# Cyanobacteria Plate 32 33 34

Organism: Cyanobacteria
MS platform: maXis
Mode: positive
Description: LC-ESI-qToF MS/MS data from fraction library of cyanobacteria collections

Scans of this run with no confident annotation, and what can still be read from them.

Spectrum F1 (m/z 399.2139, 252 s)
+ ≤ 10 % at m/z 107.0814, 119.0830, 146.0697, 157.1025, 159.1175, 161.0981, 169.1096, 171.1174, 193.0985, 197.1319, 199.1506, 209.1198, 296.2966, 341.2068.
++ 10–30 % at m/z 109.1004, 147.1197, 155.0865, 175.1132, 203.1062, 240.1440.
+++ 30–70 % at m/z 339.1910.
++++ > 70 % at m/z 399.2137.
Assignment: Ion formula probably C22H32NaO5+.
Fragment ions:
109.1004: C8H13+
155.0865: C12H11+
159.1175: C12H15+
171.1174: C13H15+
197.1319: C15H17+
203.1062: C13H15O2+
339.1910: C20H28NaO3+ (C2H4O2 lost)
341.2068: C20H30NaO3+ (C2H2O2 lost)
399.2137: C22H32NaO5+ precursor

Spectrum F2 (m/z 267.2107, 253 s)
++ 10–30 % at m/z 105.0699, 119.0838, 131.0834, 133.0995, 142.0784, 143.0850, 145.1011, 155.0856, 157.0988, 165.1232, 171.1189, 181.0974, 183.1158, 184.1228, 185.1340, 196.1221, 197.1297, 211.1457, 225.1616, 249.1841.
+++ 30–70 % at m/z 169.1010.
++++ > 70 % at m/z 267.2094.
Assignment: The ion is C20H27+. Possibly formed in the source.

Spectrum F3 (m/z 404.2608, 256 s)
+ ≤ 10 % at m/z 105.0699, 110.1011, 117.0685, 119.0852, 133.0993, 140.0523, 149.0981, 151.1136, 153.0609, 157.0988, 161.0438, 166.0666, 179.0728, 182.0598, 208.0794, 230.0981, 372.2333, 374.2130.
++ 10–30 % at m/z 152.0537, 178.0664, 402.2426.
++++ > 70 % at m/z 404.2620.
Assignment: Precursor loses CH4O to 372.2333. Small ions: 119.0852 C9H11+, 105.0699 C8H9+.

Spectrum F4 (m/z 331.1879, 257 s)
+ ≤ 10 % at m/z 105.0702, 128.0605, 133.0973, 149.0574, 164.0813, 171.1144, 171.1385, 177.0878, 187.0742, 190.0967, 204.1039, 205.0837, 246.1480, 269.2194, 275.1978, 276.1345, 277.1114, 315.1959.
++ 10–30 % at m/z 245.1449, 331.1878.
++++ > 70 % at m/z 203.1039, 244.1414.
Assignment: Likely formula C18H28O4 ([M+Na]+, ion C18H28NaO4+).

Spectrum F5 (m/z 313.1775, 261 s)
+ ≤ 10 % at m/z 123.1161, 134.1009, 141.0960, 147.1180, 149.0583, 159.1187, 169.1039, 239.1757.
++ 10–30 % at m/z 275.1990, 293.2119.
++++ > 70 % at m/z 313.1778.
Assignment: Ion formula probably C18H26NaO3+. A better scan would help confirm this.

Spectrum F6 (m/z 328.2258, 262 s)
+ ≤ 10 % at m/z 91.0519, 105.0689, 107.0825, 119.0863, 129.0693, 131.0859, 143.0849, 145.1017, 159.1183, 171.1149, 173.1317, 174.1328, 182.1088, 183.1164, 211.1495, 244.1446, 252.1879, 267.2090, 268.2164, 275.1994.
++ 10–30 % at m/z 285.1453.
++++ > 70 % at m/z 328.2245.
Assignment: Small ions: 145.1017 C11H13+, 143.0849 C11H11+, 131.0859 C10H11+, 129.0693 C10H9+, 119.0863 C9H11+.

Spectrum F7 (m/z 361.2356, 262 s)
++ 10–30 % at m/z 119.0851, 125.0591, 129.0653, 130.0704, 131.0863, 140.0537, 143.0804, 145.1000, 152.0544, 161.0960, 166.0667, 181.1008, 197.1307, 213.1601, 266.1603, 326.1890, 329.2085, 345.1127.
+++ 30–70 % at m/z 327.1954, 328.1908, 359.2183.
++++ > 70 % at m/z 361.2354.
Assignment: Ion formula probably C22H33O4+. A better scan would help confirm this.

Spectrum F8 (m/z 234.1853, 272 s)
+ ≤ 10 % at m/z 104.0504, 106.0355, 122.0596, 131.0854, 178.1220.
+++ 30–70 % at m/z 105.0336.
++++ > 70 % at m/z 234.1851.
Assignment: Tentatively N,N-dibutylbenzamide, CCCCN(CCCC)C(=O)c1ccccc1 (C15H23NO, [M+H]+). Likely class: Benzene and substituted derivatives.
Fragment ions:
104.0504: C7H6N+
105.0336: C7H5O+
122.0596: C7H8NO+
131.0854: C10H11+
178.1220: C11H16NO+ (C4H8 lost)
234.1851: C15H24NO+ precursor
Ranked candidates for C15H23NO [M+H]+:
N,N-dibutylbenzamide, CCCCN(CCCC)C(=O)c1ccccc1, p=0.50
something else, p=0.50

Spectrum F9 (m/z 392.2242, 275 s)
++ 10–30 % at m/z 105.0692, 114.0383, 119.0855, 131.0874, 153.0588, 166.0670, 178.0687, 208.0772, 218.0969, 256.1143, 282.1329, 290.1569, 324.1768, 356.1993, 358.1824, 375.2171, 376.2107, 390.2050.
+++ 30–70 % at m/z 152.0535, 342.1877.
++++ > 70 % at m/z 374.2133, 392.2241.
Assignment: Ion formula probably C22H34NO3S+. A better scan would help confirm this.
Fragment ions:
105.0692: C8H9+
119.0855: C9H11+
152.0535: C8H10NS+
178.0687: C10H12NS+
256.1143: C13H20O3S+•
290.1569: C17H24NOS+
324.1768: C21H26NS+ (CH8O3 lost)
342.1877: C21H28NOS+ (CH6O2 lost)
358.1824: C21H28NO2S+ (CH6O lost)
374.2133: C22H32NO2S+ (H2O lost)
392.2241: C22H34NO3S+ precursor

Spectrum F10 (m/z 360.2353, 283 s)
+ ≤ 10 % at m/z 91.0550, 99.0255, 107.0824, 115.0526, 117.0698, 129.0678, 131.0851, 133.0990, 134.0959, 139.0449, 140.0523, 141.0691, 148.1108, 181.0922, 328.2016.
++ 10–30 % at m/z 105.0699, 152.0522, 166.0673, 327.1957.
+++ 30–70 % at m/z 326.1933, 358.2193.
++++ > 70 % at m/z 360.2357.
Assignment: Ion formula probably C22H34NOS+.
Fragment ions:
91.0550: C7H7+
99.0255: C5H7S+
105.0699: C8H9+
117.0698: C9H9+
131.0851: C10H11+
134.0959: C9H12N+
139.0449: C7H9NS+•
140.0523: C7H10NS+
141.0691: C11H9+
152.0522: C8H10NS+
166.0673: C9H12NS+
326.1933: C21H28NS+ (CH6O lost)
360.2357: C22H34NOS+ precursor
Ranked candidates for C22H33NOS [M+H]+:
Curacin D, C=CCC(CCC=CC=CCCC=CC1CSC(C2CC2C)=N1)OC, p=0.27
CC12CCC(O)CC1CCC1C2CCC2(C)C(c3cscn3)CCC12, p=0.11
C=CCC(CCC(C)=CC=CCCC=CC1CSC(C2CC2)=N1)OC, p=0.03
something else, p=0.59

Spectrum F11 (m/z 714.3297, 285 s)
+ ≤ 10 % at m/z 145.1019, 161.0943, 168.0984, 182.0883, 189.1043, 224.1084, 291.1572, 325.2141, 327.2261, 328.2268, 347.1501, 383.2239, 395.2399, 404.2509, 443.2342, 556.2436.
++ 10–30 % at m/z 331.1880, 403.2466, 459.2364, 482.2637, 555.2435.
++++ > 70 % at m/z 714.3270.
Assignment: Likely formula C37H49N5O6S ([M+Na]+, ion C37H49N5NaO6S+). A better scan would help confirm this.
Fragment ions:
145.1019: C11H13+
161.0943: C9H14NaO+
714.3270: C37H49N5NaO6S+ precursor

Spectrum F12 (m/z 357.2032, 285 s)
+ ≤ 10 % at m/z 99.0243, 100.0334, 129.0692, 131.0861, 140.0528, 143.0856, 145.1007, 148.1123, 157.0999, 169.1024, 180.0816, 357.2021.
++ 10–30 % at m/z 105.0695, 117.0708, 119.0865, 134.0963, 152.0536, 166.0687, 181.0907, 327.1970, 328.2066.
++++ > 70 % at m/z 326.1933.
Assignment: Ion formula probably C20H30NaO4+. A better scan would help confirm this. Some main peaks are unassigned, so the spectrum may be mixed.

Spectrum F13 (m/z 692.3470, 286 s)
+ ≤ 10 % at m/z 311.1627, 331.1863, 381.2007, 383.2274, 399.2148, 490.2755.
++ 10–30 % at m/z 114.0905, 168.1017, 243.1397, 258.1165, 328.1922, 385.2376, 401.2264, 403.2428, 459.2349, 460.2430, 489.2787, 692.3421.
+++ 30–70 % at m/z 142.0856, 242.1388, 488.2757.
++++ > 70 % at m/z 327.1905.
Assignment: Ion formula probably C37H50N5O6S+. Another ion of the same compound would help confirm this.
Fragment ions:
114.0905: C6H12NO+
142.0856: C7H12NO2+
168.1017: C9H14NO2+
258.1165: C12H20NO3S+
331.1863: C15H27N2O6+
459.2349: C30H35O2S+
692.3421: C37H50N5O6S+ precursor

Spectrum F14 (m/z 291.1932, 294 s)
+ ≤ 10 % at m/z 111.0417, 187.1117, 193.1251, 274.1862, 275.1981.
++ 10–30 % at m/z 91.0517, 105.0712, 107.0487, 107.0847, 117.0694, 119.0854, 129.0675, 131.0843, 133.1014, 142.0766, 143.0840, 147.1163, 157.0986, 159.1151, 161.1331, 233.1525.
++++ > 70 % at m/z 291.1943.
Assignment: Ion formula probably C16H28NaO3+.
Fragment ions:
107.0487: C7H7O+
107.0847: C8H11+
111.0417: C4H8NaO2+
117.0694: C9H9+
119.0854: C9H11+
133.1014: C10H13+
147.1163: C11H15+
161.1331: C12H17+
291.1943: C16H28NaO3+ precursor

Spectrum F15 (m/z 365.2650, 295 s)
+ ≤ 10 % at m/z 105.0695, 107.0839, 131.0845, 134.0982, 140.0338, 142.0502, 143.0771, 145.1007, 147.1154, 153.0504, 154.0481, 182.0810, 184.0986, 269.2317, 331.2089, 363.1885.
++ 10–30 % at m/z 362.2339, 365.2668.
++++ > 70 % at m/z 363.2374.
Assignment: Small ions: 145.1007 C11H13+, 142.0502 C6H8NO3+, 105.0695 C8H9+.
